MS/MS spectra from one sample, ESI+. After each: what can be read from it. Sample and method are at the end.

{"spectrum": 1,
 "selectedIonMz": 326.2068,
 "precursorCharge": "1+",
 "peaks": {"70.066": [99, "C4H8N+"],"86.096": [30, "C5H12N+"],"87.099": 3,"98.060": [6, "C5H8NO+"],"116.070": [18, "C5H10NO2+"],"126.055": [5, "C6H8NO2+"],"183.148": [40, "C10H19N2O+"],"198.943": 2,"211.142": 13,"213.122": [100, "C10H17N2O3+"],"214.129": 3,"326.202": 4}}
[M+H]+ of C16H27N3O4; a weak lead is Ile-Pro-Pro, CCC(C)C(N)C(=O)N1CCCC1C(=O)N1CCCC1C(=O)O or something close to it. Likely class: Polypeptides.
Structure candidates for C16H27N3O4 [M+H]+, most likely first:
  Ile-Pro-Pro, CCC(C)C(N)C(=O)N1CCCC1C(=O)N1CCCC1C(=O)O, p=0.56
  Leu-Pro-Pro, CC(C)CC(N)C(=O)N1CCCC1C(=O)N1CCCC1C(=O)O, p=0.13
  other, p=0.31

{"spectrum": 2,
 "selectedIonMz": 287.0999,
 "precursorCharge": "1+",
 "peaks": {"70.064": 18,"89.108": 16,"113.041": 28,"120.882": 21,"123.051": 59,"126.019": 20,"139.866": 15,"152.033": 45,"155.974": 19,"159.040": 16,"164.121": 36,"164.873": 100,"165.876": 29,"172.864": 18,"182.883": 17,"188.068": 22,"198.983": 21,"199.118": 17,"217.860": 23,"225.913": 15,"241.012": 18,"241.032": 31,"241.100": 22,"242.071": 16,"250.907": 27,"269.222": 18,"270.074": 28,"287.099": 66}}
Tentative composition C13H16N2NaO4+. Some main peaks are unassigned, so the spectrum may be mixed.

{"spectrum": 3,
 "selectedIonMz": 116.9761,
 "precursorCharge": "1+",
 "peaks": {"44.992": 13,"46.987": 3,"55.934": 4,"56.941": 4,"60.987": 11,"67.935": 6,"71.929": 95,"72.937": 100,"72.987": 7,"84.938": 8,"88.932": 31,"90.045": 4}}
Reads as inorganic or metal-containing ion.

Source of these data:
Organism or sample type: Homo sapiens
Mass spectrometer: 6545 Q-TOF LC/MS
Study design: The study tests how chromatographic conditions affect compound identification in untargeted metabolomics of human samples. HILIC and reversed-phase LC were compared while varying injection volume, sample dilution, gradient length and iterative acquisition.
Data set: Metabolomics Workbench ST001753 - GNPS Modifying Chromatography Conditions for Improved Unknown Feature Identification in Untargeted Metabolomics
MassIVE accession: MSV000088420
